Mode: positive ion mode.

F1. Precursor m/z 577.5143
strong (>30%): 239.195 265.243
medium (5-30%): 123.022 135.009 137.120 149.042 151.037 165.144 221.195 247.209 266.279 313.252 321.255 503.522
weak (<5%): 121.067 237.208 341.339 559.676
Best ion formula, uncertain: C37H69O4+. This scan alone may not settle the call. Elutes at 4354 s.

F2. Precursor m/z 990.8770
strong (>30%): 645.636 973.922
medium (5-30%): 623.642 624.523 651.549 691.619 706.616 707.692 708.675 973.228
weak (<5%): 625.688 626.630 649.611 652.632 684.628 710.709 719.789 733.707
Best ion formula, uncertain: C65H116NO5+. This scan alone may not settle the call. Elutes at 4370 s.

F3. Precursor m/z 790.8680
strong (>30%): 534.596 [C37H76N+] 790.872 [precursor]
medium (5-30%): 296.331 [C20H42N+] 535.600 772.862 [C54H110N+ (H2O lost)] 773.866
weak (<5%): 282.315 297.334 478.534 [C33H68N+] 506.565 [C35H72N+] 507.568 520.581 [C36H74N+] 521.585 538.591 [C36H76NO+] 539.595 562.627 [C39H80N+] 563.632 590.660
[M+H]+ of C54H111NO; a weak lead is N,N-dioctadecyloctadecan-1-amine oxide, CCCCCCCCCCCCCCCCCC[N+]([O-])(CCCCCCCCCCCCCCCCCC)CCCCCCCCCCCCCCCCCC or something close to it. Estimated probability 0.60. Elutes at 4367 s.
Possible structures for C54H111NO [M+H]+ (probability): N,N-dioctadecyloctadecan-1-amine oxide, CCCCCCCCCCCCCCCCCC[N+]([O-])(CCCCCCCCCCCCCCCCCC)CCCCCCCCCCCCCCCCCC, p=0.60 | none of these, p=0.40

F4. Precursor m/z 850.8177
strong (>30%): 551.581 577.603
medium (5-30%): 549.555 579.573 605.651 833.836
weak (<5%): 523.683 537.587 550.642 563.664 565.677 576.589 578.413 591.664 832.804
Best ion formula, uncertain: C54H108NO5+. This scan alone may not settle the call. Elutes at 4365 s.

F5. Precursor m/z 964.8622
strong (>30%): 597.483 [C39H65O4+] 603.534 [C39H71O4+] 625.514 659.595 [C43H79O4+] 660.599 679.556 681.578 [C45H77O4+] 682.582 685.610 [C45H81O4+]
medium (5-30%): 599.503 [C39H67O4+] 604.539 [C39H72O4+•] 626.516 653.543 654.550 657.577 [C43H77O4+] 680.566 707.591 708.590 [C46H78NO4+]
Best ion formula, uncertain: C63H114NO5+. This scan alone may not settle the call. Estimated probability 0.73. Elutes at 4365 s.

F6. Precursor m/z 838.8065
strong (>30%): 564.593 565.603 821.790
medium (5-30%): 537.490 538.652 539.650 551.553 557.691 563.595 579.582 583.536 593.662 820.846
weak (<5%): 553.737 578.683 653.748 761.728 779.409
Best ion formula, uncertain: C53H106NO5+. The selected precursor is its M+2 isotope peak. Elutes at 4343 s.

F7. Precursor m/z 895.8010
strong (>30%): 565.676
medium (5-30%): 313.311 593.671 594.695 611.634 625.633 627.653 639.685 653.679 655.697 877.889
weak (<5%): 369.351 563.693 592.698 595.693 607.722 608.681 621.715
Ion formula C59H107O5+; adduct and structure open. This scan alone may not settle the call. Elutes at 4344 s.

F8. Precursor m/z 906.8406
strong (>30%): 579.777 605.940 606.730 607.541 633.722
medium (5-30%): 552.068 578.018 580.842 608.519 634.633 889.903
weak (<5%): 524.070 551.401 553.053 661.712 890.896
Best ion formula, uncertain: C57H112NO6+. Much of the strong signal is not assigned to this ion. Elutes at 4351 s.

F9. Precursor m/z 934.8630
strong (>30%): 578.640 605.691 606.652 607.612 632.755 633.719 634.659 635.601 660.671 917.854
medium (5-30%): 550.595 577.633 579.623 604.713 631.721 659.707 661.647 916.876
Best ion formula, uncertain: C59H114NO6+. The selected precursor is its M+2 isotope peak. Elutes at 4355 s.

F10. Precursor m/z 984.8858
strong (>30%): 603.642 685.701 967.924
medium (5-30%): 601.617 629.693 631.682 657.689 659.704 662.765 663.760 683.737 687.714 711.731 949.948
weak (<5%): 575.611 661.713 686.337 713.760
Best ion formula, uncertain: C63H118NO6+. This scan alone may not settle the call. Elutes at 4361 s.

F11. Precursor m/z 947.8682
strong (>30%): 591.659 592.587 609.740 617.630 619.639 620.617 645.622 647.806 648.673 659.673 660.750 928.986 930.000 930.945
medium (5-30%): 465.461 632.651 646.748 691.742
Best ion formula, uncertain: C59H115N2O6+. This ion alone may not settle the call. Elutes at 4359 s.

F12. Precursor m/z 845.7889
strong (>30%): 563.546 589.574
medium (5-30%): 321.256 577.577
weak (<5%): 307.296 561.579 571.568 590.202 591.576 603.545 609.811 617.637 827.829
Best ion formula, uncertain: C55H105O5+. This scan alone may not settle the call. Elutes at 4347 s.

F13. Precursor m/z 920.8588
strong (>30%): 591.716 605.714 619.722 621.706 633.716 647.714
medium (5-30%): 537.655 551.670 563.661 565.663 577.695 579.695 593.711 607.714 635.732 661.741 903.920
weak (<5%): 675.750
Best ion formula, uncertain: C58H114NO6+. This scan alone may not settle the call. Elutes at 4371 s.

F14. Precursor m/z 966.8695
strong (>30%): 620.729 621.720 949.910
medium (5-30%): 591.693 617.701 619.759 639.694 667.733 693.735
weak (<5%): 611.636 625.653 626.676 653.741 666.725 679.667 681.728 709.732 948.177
Best ion formula, uncertain: C63H114NO5+. The selected precursor is its M+2 isotope peak. Elutes at 4371 s.

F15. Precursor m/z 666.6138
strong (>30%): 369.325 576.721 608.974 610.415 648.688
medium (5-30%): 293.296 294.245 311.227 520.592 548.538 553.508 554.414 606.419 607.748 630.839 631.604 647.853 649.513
Best ion formula, uncertain: C45H80NO2+. This scan alone may not settle the call. Much of the strong signal is not assigned to this ion. Elutes at 4368 s.

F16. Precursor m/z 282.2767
strong (>30%): 247.241 [C18H31+ (H2O + NH3 lost)] 265.252 [C18H33O+ (NH3 lost)] 282.278 [precursor]
medium (5-30%): 95.085 [C7H11+] 97.101 [C7H13+] 100.075 [C5H10NO+] 109.101 [C8H13+] 111.116 [C8H15+] 114.091 [C6H12NO+] 121.101 [C9H13+] 123.116 [C9H15+] 128.107 [C7H14NO+] 135.116 [C10H15+] 142.122 [C8H16NO+] 149.132 [C11H17+] 163.148 177.163
weak (<5%): 156.138 [C9H18NO+]
Tentatively the lipid FA 18:1 amide (C18H35NO, [M+H]+). Estimated probability 0.61. Elutes at 4373 s.

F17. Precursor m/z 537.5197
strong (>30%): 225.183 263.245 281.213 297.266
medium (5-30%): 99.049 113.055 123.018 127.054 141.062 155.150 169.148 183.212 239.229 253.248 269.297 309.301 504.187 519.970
By mass alone: 127.054 C10H7+, 123.018 C5H3N2O2+. No formula scored well. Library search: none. Elutes at 4354 s.

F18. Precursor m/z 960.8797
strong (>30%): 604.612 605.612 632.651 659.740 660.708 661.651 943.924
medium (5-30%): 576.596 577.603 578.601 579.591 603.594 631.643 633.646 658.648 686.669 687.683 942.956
Best ion formula, uncertain: C61H116NO6+. The selected precursor is its M+2 isotope peak. Elutes at 4358 s.

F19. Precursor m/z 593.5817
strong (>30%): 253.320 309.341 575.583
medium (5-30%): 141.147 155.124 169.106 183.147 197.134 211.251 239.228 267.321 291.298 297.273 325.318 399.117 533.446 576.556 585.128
Precursor loses NH3 to 576.556. No formula scored well. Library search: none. Elutes at 4373 s.

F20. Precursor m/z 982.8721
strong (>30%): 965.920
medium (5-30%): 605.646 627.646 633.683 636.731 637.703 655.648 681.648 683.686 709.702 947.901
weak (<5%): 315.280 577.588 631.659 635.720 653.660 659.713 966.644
Best ion formula, uncertain: C63H116NO6+. Much of the strong signal is not assigned to this ion. Elutes at 4341 s.

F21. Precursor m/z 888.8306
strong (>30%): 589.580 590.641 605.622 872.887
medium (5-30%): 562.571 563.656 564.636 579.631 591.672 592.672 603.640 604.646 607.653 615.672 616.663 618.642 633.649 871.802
Best ion formula, uncertain: C57H110NO5+. Elutes at 4352 s.

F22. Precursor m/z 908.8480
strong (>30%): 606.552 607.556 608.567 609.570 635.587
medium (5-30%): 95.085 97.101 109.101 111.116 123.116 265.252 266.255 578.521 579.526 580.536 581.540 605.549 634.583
Best ion formula, uncertain: C57H112NO6+. The selected precursor is its M+2 isotope peak. Elutes at 4354 s.

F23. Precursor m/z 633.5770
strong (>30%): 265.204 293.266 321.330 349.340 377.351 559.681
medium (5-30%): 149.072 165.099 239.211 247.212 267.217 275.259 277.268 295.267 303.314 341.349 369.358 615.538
Best ion formula, uncertain: C41H77O4+. This scan alone may not settle the call. Elutes at 4357 s.

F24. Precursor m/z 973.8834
strong (>30%): 645.712 691.754 955.982 957.040
medium (5-30%): 311.331 [C21H43O+] 591.607 [C40H79O2+] 592.756 617.710 618.751 643.615 [C42H79N2O2+] 649.728 660.783 673.680 674.741 686.844 705.585 913.910 938.618
Best ion formula, uncertain: C61H117N2O6+. This ion alone may not settle the call. Estimated probability 0.62. Elutes at 4363 s.

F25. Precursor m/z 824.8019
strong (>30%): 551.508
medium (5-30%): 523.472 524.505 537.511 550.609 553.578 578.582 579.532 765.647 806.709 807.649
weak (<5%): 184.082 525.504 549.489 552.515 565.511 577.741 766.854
Best ion formula, uncertain: C52H106NO5+. Much of the strong signal is not assigned to this ion. Elutes at 4372 s.

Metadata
Organism or sample type: Homo sapiens
Acquired on: LTQ Orbitrap Velos
Study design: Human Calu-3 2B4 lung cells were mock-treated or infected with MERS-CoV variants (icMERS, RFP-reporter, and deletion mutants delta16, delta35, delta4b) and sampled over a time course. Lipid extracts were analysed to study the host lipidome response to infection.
This injection: time: 3 hours; method: lipidomics, positive mode; treatment: MERS-CoV delta16 mutant infection; material: Calu-3 2B4 cells
Project: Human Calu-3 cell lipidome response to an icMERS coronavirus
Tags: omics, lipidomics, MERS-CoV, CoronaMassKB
